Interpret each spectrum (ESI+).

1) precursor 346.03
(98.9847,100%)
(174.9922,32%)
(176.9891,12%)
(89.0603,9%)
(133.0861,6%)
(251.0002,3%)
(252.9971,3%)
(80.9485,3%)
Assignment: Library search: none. No formula scored well. Low-mass fragments fit 89.0603 C4H9O2+. Retention time: 12.9 min.

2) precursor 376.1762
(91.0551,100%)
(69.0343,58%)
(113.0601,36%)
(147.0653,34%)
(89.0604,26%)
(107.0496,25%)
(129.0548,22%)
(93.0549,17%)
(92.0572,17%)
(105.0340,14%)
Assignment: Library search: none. No formula scored well. Low-mass fragments fit 129.0548 C6H9O3+, 113.0601 C6H9O2+, 107.0496 C7H7O+, 93.0549 C3H9O3+, 91.0551 C7H7+, 89.0604 C4H9O2+, 69.0343 C4H5O+. Often a marker: 91.0551 (benzyl or tropylium), 89.0604 (polyethylene glycol unit); isomers are possible. Retention time: 12.9 min.

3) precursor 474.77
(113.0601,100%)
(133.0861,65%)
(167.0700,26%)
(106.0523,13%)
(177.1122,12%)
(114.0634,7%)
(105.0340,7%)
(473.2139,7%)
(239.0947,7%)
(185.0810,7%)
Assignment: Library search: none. No formula scored well. Low-mass fragments fit 113.0601 C6H9O2+. Retention time: 12.9 min.

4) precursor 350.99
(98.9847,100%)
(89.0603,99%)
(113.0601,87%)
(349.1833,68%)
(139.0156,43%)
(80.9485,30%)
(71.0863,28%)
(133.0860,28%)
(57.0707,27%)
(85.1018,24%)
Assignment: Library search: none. No formula scored well. Low-mass fragments fit 113.0601 C6H9O2+, 89.0603 C4H9O2+, 85.1018 C6H13+, 71.0863 C5H11+. Often a marker: 89.0603 (polyethylene glycol unit); isomers are possible. Retention time: 12.9 min.

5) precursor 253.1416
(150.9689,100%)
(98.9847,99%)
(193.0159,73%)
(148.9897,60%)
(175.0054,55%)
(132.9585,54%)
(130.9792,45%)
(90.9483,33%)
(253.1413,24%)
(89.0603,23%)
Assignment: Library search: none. No formula scored well. Low-mass fragments fit 89.0603 C4H9O2+. Often a marker: 89.0603 (polyethylene glycol unit); isomers are possible. Retention time: 13.0 min.

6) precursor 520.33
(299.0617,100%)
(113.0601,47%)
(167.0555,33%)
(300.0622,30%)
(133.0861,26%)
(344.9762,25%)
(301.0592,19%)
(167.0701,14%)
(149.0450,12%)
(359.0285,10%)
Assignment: Likely siloxane background ion. Retention time: 13.0 min.

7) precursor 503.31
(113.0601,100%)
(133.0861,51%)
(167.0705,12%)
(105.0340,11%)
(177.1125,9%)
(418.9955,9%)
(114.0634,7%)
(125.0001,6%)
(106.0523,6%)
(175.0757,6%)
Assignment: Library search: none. No formula scored well. Low-mass fragments fit 113.0601 C6H9O2+. Retention time: 12.9 min.

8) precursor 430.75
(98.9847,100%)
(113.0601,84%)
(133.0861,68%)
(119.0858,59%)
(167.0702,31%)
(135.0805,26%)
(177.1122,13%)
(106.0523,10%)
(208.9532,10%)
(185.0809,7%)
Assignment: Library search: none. No formula scored well. Low-mass fragments fit 119.0858 C9H11+, 113.0601 C6H9O2+. Retention time: 13.0 min.

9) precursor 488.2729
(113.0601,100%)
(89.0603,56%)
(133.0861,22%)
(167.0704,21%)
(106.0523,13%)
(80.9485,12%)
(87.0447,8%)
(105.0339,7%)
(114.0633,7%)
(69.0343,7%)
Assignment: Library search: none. No formula scored well. Low-mass fragments fit 113.0601 C6H9O2+, 89.0603 C4H9O2+, 87.0447 C4H7O2+, 69.0343 C4H5O+. Often a marker: 89.0603 (polyethylene glycol unit); isomers are possible. Retention time: 13.0 min.

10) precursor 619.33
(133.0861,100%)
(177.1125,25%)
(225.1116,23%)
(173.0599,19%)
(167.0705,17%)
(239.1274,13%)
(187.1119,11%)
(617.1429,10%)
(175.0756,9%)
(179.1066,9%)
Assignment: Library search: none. No formula scored well. Retention time: 12.9 min.

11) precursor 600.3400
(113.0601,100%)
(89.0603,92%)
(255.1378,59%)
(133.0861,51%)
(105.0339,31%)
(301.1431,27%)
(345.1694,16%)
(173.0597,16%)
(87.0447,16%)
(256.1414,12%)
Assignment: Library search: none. No formula scored well. Low-mass fragments fit 113.0601 C6H9O2+, 89.0603 C4H9O2+, 87.0447 C4H7O2+. Often a marker: 89.0603 (polyethylene glycol unit); isomers are possible. Retention time: 12.9 min.

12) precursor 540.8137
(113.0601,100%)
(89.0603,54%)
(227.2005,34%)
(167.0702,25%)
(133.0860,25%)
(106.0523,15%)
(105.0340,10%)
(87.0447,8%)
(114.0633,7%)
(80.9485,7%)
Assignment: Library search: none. No formula scored well. Low-mass fragments fit 113.0601 C6H9O2+, 89.0603 C4H9O2+, 87.0447 C4H7O2+. Often a marker: 89.0603 (polyethylene glycol unit); isomers are possible. Retention time: 13.0 min.

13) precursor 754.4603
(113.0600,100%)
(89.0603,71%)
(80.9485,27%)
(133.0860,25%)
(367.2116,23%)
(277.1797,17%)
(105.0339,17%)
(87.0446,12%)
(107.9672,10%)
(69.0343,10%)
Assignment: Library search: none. No formula scored well. Low-mass fragments fit 113.0600 C6H9O2+, 89.0603 C4H9O2+, 87.0446 C4H7O2+, 69.0343 C4H5O+. Often a marker: 89.0603 (polyethylene glycol unit); isomers are possible. Retention time: 12.8 min.

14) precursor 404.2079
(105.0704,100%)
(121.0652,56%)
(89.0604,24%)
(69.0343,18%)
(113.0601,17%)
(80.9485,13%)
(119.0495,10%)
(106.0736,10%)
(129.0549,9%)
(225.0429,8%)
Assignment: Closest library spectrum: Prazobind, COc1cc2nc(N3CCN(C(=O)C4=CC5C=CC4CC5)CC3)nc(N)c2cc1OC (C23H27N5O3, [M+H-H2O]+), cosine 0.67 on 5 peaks; too weak to name it. No formula scored well. Low-mass fragments fit 129.0549 C6H9O3+, 121.0652 C8H9O+, 113.0601 C6H9O2+, 105.0704 C8H9+, 89.0604 C4H9O2+, 69.0343 C4H5O+. Often a marker: 89.0604 (polyethylene glycol unit); isomers are possible. Retention time: 13.0 min.

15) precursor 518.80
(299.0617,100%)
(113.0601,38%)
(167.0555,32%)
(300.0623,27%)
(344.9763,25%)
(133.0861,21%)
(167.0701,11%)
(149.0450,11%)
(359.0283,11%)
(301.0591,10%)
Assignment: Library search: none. No formula scored well. Low-mass fragments fit 149.0450 C5H9O5+, 113.0601 C6H9O2+. Retention time: 12.9 min.

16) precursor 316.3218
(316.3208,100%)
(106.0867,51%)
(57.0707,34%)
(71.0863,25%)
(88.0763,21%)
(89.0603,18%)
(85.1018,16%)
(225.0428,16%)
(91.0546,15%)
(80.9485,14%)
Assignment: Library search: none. No formula scored well. Low-mass fragments fit 106.0867 C4H12NO2+, 91.0546 C7H7+, 89.0603 C4H9O2+, 88.0763 C4H10NO+, 85.1018 C6H13+, 71.0863 C5H11+. Often a marker: 91.0546 (benzyl or tropylium), 89.0603 (polyethylene glycol unit); isomers are possible. Retention time: 12.9 min.

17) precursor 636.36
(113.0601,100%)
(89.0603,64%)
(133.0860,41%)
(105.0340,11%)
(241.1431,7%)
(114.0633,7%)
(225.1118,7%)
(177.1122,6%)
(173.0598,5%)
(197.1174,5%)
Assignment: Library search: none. No formula scored well. Low-mass fragments fit 113.0601 C6H9O2+, 89.0603 C4H9O2+. Often a marker: 89.0603 (polyethylene glycol unit); isomers are possible. Retention time: 12.9 min.

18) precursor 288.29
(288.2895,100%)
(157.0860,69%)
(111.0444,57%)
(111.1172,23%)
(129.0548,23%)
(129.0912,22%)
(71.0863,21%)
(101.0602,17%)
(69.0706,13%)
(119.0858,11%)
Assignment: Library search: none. No formula scored well. Low-mass fragments fit 71.0863 C5H11+, 69.0706 C5H9+. Retention time: 12.9 min.

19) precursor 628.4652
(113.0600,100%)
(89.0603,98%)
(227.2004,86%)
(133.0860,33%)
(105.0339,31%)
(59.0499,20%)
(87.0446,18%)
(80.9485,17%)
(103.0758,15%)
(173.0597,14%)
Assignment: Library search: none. No formula scored well. Low-mass fragments fit 113.0600 C6H9O2+, 103.0758 C5H11O2+, 89.0603 C4H9O2+, 87.0446 C4H7O2+, 59.0499 C3H7O+. Often a marker: 89.0603 (polyethylene glycol unit); isomers are possible. Retention time: 12.8 min.

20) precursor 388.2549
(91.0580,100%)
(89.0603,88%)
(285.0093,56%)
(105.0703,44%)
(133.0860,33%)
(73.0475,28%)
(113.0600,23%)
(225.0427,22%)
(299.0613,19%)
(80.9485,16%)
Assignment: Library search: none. No formula scored well. Low-mass fragments fit 113.0600 C6H9O2+, 105.0703 C8H9+, 89.0603 C4H9O2+. Often a marker: 89.0603 (polyethylene glycol unit); isomers are possible. Retention time: 13.0 min.

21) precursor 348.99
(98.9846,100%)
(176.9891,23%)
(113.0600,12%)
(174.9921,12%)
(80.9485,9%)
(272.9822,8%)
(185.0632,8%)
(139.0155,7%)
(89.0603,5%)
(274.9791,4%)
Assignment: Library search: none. No formula scored well. Low-mass fragments fit 113.0600 C6H9O2+, 89.0603 C4H9O2+. Retention time: 12.9 min.

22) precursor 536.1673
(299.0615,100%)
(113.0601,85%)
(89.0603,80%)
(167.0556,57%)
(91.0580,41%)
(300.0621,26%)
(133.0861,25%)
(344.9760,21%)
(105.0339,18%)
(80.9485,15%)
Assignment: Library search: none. No formula scored well. Low-mass fragments fit 113.0601 C6H9O2+, 89.0603 C4H9O2+. Often a marker: 89.0603 (polyethylene glycol unit); isomers are possible. Retention time: 12.9 min.

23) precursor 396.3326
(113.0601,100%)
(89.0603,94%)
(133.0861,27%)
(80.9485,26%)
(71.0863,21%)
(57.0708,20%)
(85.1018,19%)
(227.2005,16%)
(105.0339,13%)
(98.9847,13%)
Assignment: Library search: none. No formula scored well. Low-mass fragments fit 113.0601 C6H9O2+, 89.0603 C4H9O2+, 85.1018 C6H13+, 71.0863 C5H11+. Often a marker: 89.0603 (polyethylene glycol unit); isomers are possible. Retention time: 12.9 min.

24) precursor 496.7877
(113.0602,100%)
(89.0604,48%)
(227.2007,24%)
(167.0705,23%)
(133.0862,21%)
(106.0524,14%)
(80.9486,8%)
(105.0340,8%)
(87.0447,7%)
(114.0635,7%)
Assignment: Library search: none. No formula scored well. Low-mass fragments fit 113.0602 C6H9O2+, 89.0604 C4H9O2+, 87.0447 C4H7O2+. Often a marker: 89.0604 (polyethylene glycol unit); isomers are possible. Retention time: 12.9 min.

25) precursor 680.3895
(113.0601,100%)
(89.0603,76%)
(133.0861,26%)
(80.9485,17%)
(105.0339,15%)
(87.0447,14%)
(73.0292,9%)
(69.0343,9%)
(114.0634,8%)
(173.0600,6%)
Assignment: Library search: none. No formula scored well. Low-mass fragments fit 113.0601 C6H9O2+, 89.0603 C4H9O2+, 87.0447 C4H7O2+, 73.0292 C3H5O2+, 69.0343 C4H5O+. Often a marker: 89.0603 (polyethylene glycol unit); isomers are possible. Retention time: 12.9 min.

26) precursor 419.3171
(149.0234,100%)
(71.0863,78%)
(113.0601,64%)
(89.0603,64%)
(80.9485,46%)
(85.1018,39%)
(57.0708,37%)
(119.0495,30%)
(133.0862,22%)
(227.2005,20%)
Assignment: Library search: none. No formula scored well. Low-mass fragments fit 113.0601 C6H9O2+, 89.0603 C4H9O2+, 85.1018 C6H13+, 71.0863 C5H11+. Often a marker: 89.0603 (polyethylene glycol unit); isomers are possible. Retention time: 13.0 min.

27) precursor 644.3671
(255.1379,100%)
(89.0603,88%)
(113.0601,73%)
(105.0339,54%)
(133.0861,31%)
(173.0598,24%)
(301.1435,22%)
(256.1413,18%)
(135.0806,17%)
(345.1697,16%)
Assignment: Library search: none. No formula scored well. Low-mass fragments fit 135.0806 C9H11O+, 113.0601 C6H9O2+, 89.0603 C4H9O2+. Often a marker: 89.0603 (polyethylene glycol unit); isomers are possible. Retention time: 13.0 min.

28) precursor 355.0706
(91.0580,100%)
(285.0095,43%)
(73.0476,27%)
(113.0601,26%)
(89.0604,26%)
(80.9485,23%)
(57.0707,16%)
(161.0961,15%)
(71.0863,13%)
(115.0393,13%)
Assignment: Likely siloxane background ion. Retention time: 12.9 min.

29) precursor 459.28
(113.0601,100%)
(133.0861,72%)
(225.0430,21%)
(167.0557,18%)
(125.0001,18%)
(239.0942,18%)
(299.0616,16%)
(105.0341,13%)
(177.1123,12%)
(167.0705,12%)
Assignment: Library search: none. No formula scored well. Low-mass fragments fit 113.0601 C6H9O2+. Retention time: 12.9 min.

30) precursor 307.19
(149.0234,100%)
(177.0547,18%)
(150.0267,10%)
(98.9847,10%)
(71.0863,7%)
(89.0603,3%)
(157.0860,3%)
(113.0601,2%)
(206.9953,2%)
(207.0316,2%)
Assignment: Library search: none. No formula scored well. Low-mass fragments fit 71.0863 C5H11+. Retention time: 12.9 min.

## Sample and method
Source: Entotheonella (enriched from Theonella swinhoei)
MS platform: Q Exactive
Study design: Extracts of the marine sponge Theonella swinhoei (yellow chemotype) were compared with extracts of Entotheonella-enriched cell fractions obtained by differential centrifugation. The aim was to show which sponge natural products are associated with the Entotheonella symbiont.
Study: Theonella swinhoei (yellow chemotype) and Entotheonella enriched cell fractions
